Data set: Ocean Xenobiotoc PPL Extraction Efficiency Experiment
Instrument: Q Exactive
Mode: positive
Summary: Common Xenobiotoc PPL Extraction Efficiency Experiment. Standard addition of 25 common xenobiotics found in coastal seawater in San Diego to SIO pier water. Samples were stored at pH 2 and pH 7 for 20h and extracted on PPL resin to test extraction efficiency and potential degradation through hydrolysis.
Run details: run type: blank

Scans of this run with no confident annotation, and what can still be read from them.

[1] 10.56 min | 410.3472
81.0703:17[C6H9+] 83.0861:15[C6H11+] 85.1018:14[C6H13+] 87.0444:24[C4H7O2+] 89.0602:43 95.0861:23[C7H11+] 107.0858:20[C8H11+] 109.0652:16[C7H9O+] 109.1015:31[C8H13+] 117.0913:12[C6H13O2+] 121.1013:16[C9H13+] 123.0806:22 125.0967:13[C8H13O+] 133.0860:22 149.0233:69 149.1322:15[C11H17+] 155.1068:13[C9H15O2+] 163.0754:15 227.2008:16 337.1973:18 338.2011:100 369.1665:63
Assignment: Composition C21H48NO6+; not identified further. A better scan would help confirm this. Estimated probability 0.94.

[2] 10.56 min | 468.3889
85.1018:6[C6H13+] 87.0446:7[C4H7O2+] 89.0602:100 103.0394:10[C4H7O3+] 133.0859:69 173.1536:7[C10H21O2+] 177.1121:20 195.1222:5 283.1749:69[C12H27O7+]
Assignment: Ion C24H54NO7+, likely [M+NH4]+ of C24H50O7; structure open. Estimated probability 0.83.
Structure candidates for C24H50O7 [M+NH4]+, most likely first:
  38% Hexaethylene glycol monododecyl ether, CCCCCCCCCCCCOCCOCCOCCOCCOCCOCCO
  5% CCCCCCCCCCC(C)OCCOCCOCCOCCOCCOCCO (in silico)
  57% none of these

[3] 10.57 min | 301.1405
81.0705:17[C6H9+] 95.0860:19[C7H11+] 103.0390:9[C4H7O3+] 107.0859:19[C8H11+] 109.0649:12[C7H9O+] 109.1015:28[C8H13+] 119.0858:11[C9H11+] 121.1014:12[C9H13+] 123.0803:11 135.1170:13[C10H15+] 145.1012:9[C11H13+] 149.1328:10[C11H17+] 171.1166:13[C13H15+] 185.0963:8[C13H13O+] 185.1325:9[C14H17+] 255.2094:8 266.2191:10 283.1686:24 283.2027:13 283.2462:33 284.2224:18 301.1409:100[precursor]
Assignment: Tentative composition C16H22NaO4+. Estimated probability 0.60.

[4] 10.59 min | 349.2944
81.0704:11[C6H9+] 83.0861:10[C6H11+] 85.0654:6[C5H9O+] 85.1017:33[C6H13+] 89.0602:100 95.0862:16[C7H11+] 97.1016:11[C7H13+] 107.0705:7[C4H11O3+] 107.0857:12[C8H11+] 109.0650:6[C7H9O+] 109.1013:16[C8H13+] 117.0913:8[C6H13O2+] 121.1012:12[C9H13+] 123.0806:8 123.1167:8[C9H15+] 133.0859:49 135.1171:8[C10H15+] 149.0233:6 151.0965:26[C6H15O4+] 177.1132:6 195.1226:32[C8H19O5+] 331.2633:8
Assignment: Tentatively 2-[2-[2-(2-undecoxyethoxy)ethoxy]ethoxy]ethanol, CCCCCCCCCCCOCCOCCOCCOCCO or a related isomer (C19H40O5, [M+H]+). Estimated probability 0.53.
Structure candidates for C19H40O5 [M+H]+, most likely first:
  53% 2-[2-[2-(2-undecoxyethoxy)ethoxy]ethoxy]ethanol, CCCCCCCCCCCOCCOCCOCCOCCO
  5% 2-[2-[2-[2-(3-methyldecoxy)ethoxy]ethoxy]ethoxy]ethanol, CCCCCCCC(C)CCOCCOCCOCCOCCO
  42% none of these

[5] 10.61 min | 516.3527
85.1017:15[C6H13+] 87.0446:49[C4H7O2+] 89.0602:19 103.0393:100[C4H7O3+] 121.0649:31[C8H9O+] 131.0703:38[C6H11O3+] 133.0860:16 135.0805:25[C9H11O+] 147.0653:9[C6H11O4+] 147.0804:6[C10H11O+] 149.0961:8[C10H13O+] 165.0910:23[C10H13O2+] 175.0966:9[C8H15O4+] 177.0909:5[C11H13O2+] 179.1066:17[C11H15O2+] 209.1171:9[C12H17O3+] 221.1171:14[C13H17O3+] 241.1432:28[C13H21O4+] 247.2054:12[C17H27O+] 291.2316:18[C19H31O2+] 309.1694:5 373.1855:23[C18H29O8+]
Assignment: Tentatively CCCCCCCCCc1ccc(OCCOCCOCCOCCOCCOCC(=O)O)cc1 or a related isomer (C27H46O8, [M+NH4]+). Estimated probability 0.52.
Structure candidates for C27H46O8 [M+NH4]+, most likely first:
  42% CCCCCCCCCc1ccc(OCCOCCOCCOCCOCCOCC(=O)O)cc1
  8% CCC(C)CCC(CC)c1ccc(OCCOCCOCCOCCOCCOCC(=O)O)cc1
  50% none of these

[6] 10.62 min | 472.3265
85.1017:24[C6H13+] 87.0446:72[C4H7O2+] 89.0602:23 93.0703:9[C7H9+] 103.0393:100[C4H7O3+] 109.0651:15[C7H9O+] 121.0650:49[C8H9O+] 131.0704:19[C6H11O3+] 133.0648:9[C9H9O+] 135.0804:45[C9H11O+] 147.0653:9[C6H11O4+] 149.0960:22[C10H13O+] 165.0910:26[C10H13O2+] 177.0910:23[C11H13O2+] 179.1065:19[C11H15O2+] 197.1172:60[C11H17O3+] 209.1171:15[C12H17O3+] 247.2055:9[C17H27O+] 265.1432:21 283.1537:13[C15H23O5+] 291.2316:9[C19H31O2+] 329.1593:40[C16H25O7+]
Assignment: Tentatively CCCCCCCCCc1ccc(OCCOCCOCCOCCOCC(=O)O)cc1 or a related isomer (C25H42O7, [M+NH4]+). Estimated probability 0.52.
Structure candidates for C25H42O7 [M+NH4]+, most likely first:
  21% CCCCCCCCCc1ccc(OCCOCCOCCOCCOCC(=O)O)cc1
  9% CCC(C)CCC(CC)c1ccc(OCCOCCOCCOCCOCC(=O)O)cc1
  5% CCCCCCC(C)(C)c1ccc(OCCOCCOCCOCCOCC(=O)O)cc1 (in silico)
  65% none of these

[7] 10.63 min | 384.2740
85.1017:34[C6H13+] 87.0446:14[C4H7O2+] 103.0393:48[C4H7O3+] 105.0702:17[C8H9+] 121.0650:20[C8H9O+] 121.1014:13[C9H13+] 123.0806:7 133.0648:47[C9H9O+] 135.0805:27[C9H11O+] 139.0753:8[C8H11O2+] 149.0598:14[C9H9O2+] 149.0960:87[C10H13O+] 177.0909:100[C11H13O2+] 223.0964:17 241.1068:36[C12H17O5+]
Assignment: Ion C21H38NO5+, likely [M+NH4]+ of C21H34O5; structure open. Estimated probability 0.90.

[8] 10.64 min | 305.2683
85.1017:18[C6H13+] 89.0602:100 95.0860:4[C7H11+] 107.0707:5[C4H11O3+] 109.1012:5[C8H13+] 123.1173:4[C9H15+] 133.0859:18 151.0965:34[C6H15O4+] 259.2425:7 287.2359:4
Assignment: Tentatively 2-[2-(2-undecoxyethoxy)ethoxy]ethanol, CCCCCCCCCCCOCCOCCOCCO or a related isomer (C17H36O4, [M+H]+). Estimated probability 0.69.
Structure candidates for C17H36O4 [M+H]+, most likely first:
  69% 2-[2-(2-undecoxyethoxy)ethoxy]ethanol, CCCCCCCCCCCOCCOCCOCCO
  3% 2-[2-[2-(8-methyldecoxy)ethoxy]ethoxy]ethanol, CCC(C)CCCCCCCOCCOCCOCCO
  28% none of these

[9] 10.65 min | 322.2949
85.1017:18[C6H13+] 89.0602:100 107.0705:5[C4H11O3+] 133.0860:27 151.0965:86[C6H15O4+] 305.2690:16[C17H37O4+]
Assignment: Tentatively 2-[2-(2-undecoxyethoxy)ethoxy]ethanol, CCCCCCCCCCCOCCOCCOCCO or a related isomer (C17H36O4, [M+NH4]+). Class: Organooxygen compounds. Estimated probability 0.69.
Structure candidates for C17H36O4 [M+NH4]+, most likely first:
  69% 2-[2-(2-undecoxyethoxy)ethoxy]ethanol, CCCCCCCCCCCOCCOCCOCCO
  7% 2-[2-[2-(9-methyldecoxy)ethoxy]ethoxy]ethanol, CC(C)CCCCCCCCOCCOCCOCCO
  24% none of these

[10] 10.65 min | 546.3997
85.1017:23[C6H13+] 87.0445:12[C4H7O2+] 89.0602:100 93.0703:5[C7H9+] 121.0649:38[C8H9O+] 133.0859:75 135.0805:6[C9H11O+] 147.0804:13[C10H11O+] 149.0959:8[C10H13O+] 163.1116:6[C11H15O+] 165.0910:24[C10H13O2+] 177.1122:16 209.1171:13[C12H17O3+] 247.2054:27[C17H27O+] 291.2316:37[C19H31O2+] 335.2577:7 403.2325:17[C20H35O8+] 529.3732:18[C29H53O8+]
Assignment: Tentatively CCCCCCCCCc1ccc(OCCOCCOCCOCCOCCOCCOCCO)cc1 or a related isomer (C29H52O8, [M+NH4]+). Estimated probability 0.52.
Structure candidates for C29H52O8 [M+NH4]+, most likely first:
  22% CCCCCCCCCc1ccc(OCCOCCOCCOCCOCCOCCOCCO)cc1
  18% CCCCCCC(C)(C)c1ccc(OCCOCCOCCOCCOCCOCCOCCO)cc1
  60% none of these

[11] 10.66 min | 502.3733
85.1017:22[C6H13+] 87.0446:7[C4H7O2+] 89.0602:100 93.0703:8[C7H9+] 121.0650:58[C8H9O+] 133.0860:68 135.0805:4[C9H11O+] 147.0804:13[C10H11O+] 149.0960:8[C10H13O+] 165.0910:44[C10H13O2+] 177.1122:16 209.1172:15[C12H17O3+] 247.2054:26[C17H27O+] 271.1535:5 291.2315:38 315.1796:4 335.2575:5 359.2062:45[C18H31O7+] 485.3472:24[C27H49O7+]
Assignment: Tentatively CCCCCCCCCc1ccc(OCCOCCOCCOCCOCCOCCO)cc1 or a related isomer (C27H48O7, [M+NH4]+). Class: Benzene and substituted derivatives. Estimated probability 0.51.
Structure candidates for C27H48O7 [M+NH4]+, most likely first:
  21% CCCCCCC(C)(C)c1ccc(OCCOCCOCCOCCOCCOCCO)cc1
  14% CCCCCCCCCc1ccc(OCCOCCOCCOCCOCCOCCO)cc1
  65% none of these

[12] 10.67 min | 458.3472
85.1017:24[C6H13+] 87.0445:5[C4H7O2+] 89.0602:88 93.0703:11[C7H9+] 121.0649:89[C8H9O+] 133.0859:67 147.0803:11[C10H11O+] 165.0909:57[C10H13O2+] 177.1122:9 209.1171:23[C12H17O3+] 227.1273:6 247.2053:22 271.1538:4[C14H23O5+] 291.2314:22 315.1798:100 441.3206:22[C25H45O6+]
Assignment: Composition C25H48NO6+; not identified further. Estimated probability 1.00.

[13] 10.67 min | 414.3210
85.1017:22[C6H13+] 89.0602:51 93.0703:10[C7H9+] 121.0649:80[C8H9O+] 133.0859:26 147.0803:7[C10H11O+] 165.0909:49[C10H13O2+] 177.1121:6 183.1015:5[C10H15O3+] 209.1171:13[C12H17O3+] 247.2052:6 271.1537:100[C14H23O5+] 291.2314:6 397.2943:6
Assignment: Ion C23H44NO5+, likely [M+NH4]+ of C23H40O5; structure open. Estimated probability 1.00.
Structure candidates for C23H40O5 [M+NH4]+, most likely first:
  30% CCCCCCC(C)(C)c1ccc(OCCOCCOCCOCCO)cc1
  70% none of these

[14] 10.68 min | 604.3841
87.0445:35[C4H7O2+] 121.0649:17[C8H9O+] 163.0752:12[C10H11O2+] 177.1273:100[C12H17O+] 207.1015:55[C12H15O3+] 219.1380:8[C14H19O2+] 263.1639:60[C16H23O3+]
Assignment: Likely Cc1cc(CCC(=O)OCCOCCOCCOC(=O)CCc2cc(C)c(O)c(C(C)(C)C)c2)cc(C(C)(C)C)c1O (C34H50O8, [M+NH4]+). Estimated probability 0.85.
Structure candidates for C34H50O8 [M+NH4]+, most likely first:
  85% Cc1cc(CCC(=O)OCCOCCOCCOC(=O)CCc2cc(C)c(O)c(C(C)(C)C)c2)cc(C(C)(C)C)c1O
  15% none of these

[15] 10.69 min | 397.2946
81.0704:6[C6H9+] 83.0861:6[C6H11+] 85.1017:26[C6H13+] 89.0602:58 91.0546:6[C7H7+] 93.0702:16[C7H9+] 95.0496:5[C6H7O+] 95.0858:15[C7H11+] 109.1014:23[C8H13+] 121.0649:100[C8H9O+] 121.1012:7[C9H13+] 123.1168:9[C9H15+] 133.0859:26 135.1171:6[C10H15+] 147.0801:7[C10H11O+] 149.1327:6[C11H17+] 165.0909:48[C10H13O2+] 209.1170:11[C12H17O3+] 247.2056:8[C17H27O+] 271.1537:50[C14H23O5+] 291.2315:8[C19H31O2+] 379.3147:12
Assignment: Tentatively nonoxynol 4, CCCCCCCCCc1ccc(OCCOCCOCCOCCO)cc1 or a related isomer (C23H40O5, [M+H]+). Estimated probability 0.51.
Structure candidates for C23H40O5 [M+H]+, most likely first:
  25% CCCCCCC(C)(C)c1ccc(OCCOCCOCCOCCO)cc1
  19% nonoxynol 4, CCCCCCCCCc1ccc(OCCOCCOCCOCCO)cc1
  56% none of these

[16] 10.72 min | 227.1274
89.0602:12[C4H9O2+] 90.9771:100 91.0548:6[C7H7+] 93.0704:19[C7H9+] 95.0497:7[C6H7O+] 100.1124:7 121.0650:59[C8H9O+] 158.9640:8 165.0911:10[C10H13O2+]
Assignment: Tentative composition C12H19O4+. Estimated probability 0.88.

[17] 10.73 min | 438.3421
83.0861:23[C6H11+] 85.1017:20[C6H13+] 87.0446:21[C4H7O2+] 89.0602:50[C4H9O2+] 97.1015:34[C7H13+] 101.0964:15[C6H13O+] 103.0393:41[C4H7O3+] 109.1013:12[C8H13+] 111.1170:16[C8H15+] 113.1327:35[C8H17+] 117.0548:79[C5H9O3+] 117.0912:100[C6H13O2+] 121.0861:11[C5H13O3+] 133.0860:40[C6H13O3+] 149.0234:11 171.1741:18[C11H23O+] 207.1224:15[C9H19O5+] 227.2002:16[C14H27O2+] 229.2159:15[C14H29O2+] 239.1488:11[C10H23O6+] 251.1487:16[C11H23O6+] 253.1277:19
Assignment: Ion C22H48NO7+, likely [M+NH4]+ of C22H44O7; structure open. Estimated probability 0.82.

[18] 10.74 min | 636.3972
81.0704:6[C6H9+] 85.1015:13[C6H13+] 87.0446:9[C4H7O2+] 89.0602:100[C4H9O2+] 95.0858:7[C7H11+] 97.0652:8[C6H9O+] 97.1015:7[C7H13+] 109.0651:7[C7H9O+] 109.1019:8[C8H13+] 117.0914:6[C6H13O2+] 121.1013:6[C9H13+] 123.0806:10 133.0860:57[C6H13O3+] 177.1122:13[C8H17O4+] 177.1269:6[C12H17O+] 184.0735:10[C9H12O4+•] 257.2478:7[C16H33O2+] 283.1762:6[C12H27O7+] 301.2731:7 371.2269:6 539.4151:33[C28H59O9+] 556.4427:15
Assignment: Tentatively CCCCCCCCCCCCOCCOCCOCCOCCOCCOCCOCCOCCOS(=O)(=O)O or a related isomer (C28H58O12S, [M+NH4]+). Estimated probability 0.70.
Structure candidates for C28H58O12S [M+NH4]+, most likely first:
  70% CCCCCCCCCCCCOCCOCCOCCOCCOCCOCCOCCOCCOS(=O)(=O)O
  30% none of these

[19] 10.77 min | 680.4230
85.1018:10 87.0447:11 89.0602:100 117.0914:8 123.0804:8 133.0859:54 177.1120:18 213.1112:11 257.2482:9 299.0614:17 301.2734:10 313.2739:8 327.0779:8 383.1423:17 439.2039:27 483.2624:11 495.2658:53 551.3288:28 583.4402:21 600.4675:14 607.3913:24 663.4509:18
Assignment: Tentatively CCCCCCCCCCCCOCCOCCOCCOCCOCCOCCOCCOCCOCCOS(=O)(=O)O or a related isomer (C30H62O13S, [M+NH4]+).

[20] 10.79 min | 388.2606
203.0467:76[C8H12O4P+] 273.1248:100[C13H22O4P+] 343.2030:25[C18H32O4P+]
Assignment: Ion C20H39NO4P+, likely [M+NH4]+ of C20H35O4P; structure open. Estimated probability 0.82.

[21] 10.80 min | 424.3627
81.0705:7[C6H9+] 83.0861:9[C6H11+] 85.1018:16[C6H13+] 89.0602:100 93.0704:6[C7H9+] 95.0860:7[C7H11+] 97.1015:16[C7H13+] 101.0965:8[C6H13O+] 103.0757:12[C5H11O2+] 107.0860:5[C8H11+] 109.1016:7[C8H13+] 111.1173:9[C8H15+] 113.1328:19[C8H17+] 117.0912:43[C6H13O2+] 133.0859:73 151.0968:8[C6H15O4+] 171.1744:9[C11H23O+] 177.1124:9 229.2165:11[C14H29O2+] 239.1487:73[C10H23O6+] 327.0778:11 407.3371:20[C22H47O6+]
Assignment: [M+NH4]+ of C22H46O6; probably Laureth-5, CCCCCCCCCCCCOCCOCCOCCOCCOCCO or a near isomer. Estimated probability 0.77.
Structure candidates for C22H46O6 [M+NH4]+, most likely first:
  77% Laureth-5, CCCCCCCCCCCCOCCOCCOCCOCCOCCO
  23% none of these

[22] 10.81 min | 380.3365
83.0861:8[C6H11+] 85.1017:8[C6H13+] 89.0602:95 97.1016:12[C7H13+] 101.0965:5[C6H13O+] 107.0706:7[C4H11O3+] 111.1172:5[C8H15+] 113.1327:10[C8H17+] 117.0912:40[C6H13O2+] 133.0859:50 151.0966:9[C6H15O4+] 171.1744:7[C11H23O+] 175.1329:7[C9H19O3+] 177.1120:9 195.1226:100[C8H19O5+] 229.2162:7 251.1847:5 363.3104:27[C20H43O5+]
Assignment: [M+NH4]+ of C20H42O5; probably 3,6,9,12-Tetraoxatetracosan-1-ol, CCCCCCCCCCCCOCCOCCOCCOCCO or a near isomer. Estimated probability 0.80.
Structure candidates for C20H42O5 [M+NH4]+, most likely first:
  80% 3,6,9,12-Tetraoxatetracosan-1-ol, CCCCCCCCCCCCOCCOCCOCCOCCO
  6% 2-[2-[2-[2-(3-methylundecoxy)ethoxy]ethoxy]ethoxy]ethanol, CCCCCCCCC(C)CCOCCOCCOCCOCCO
  14% none of these
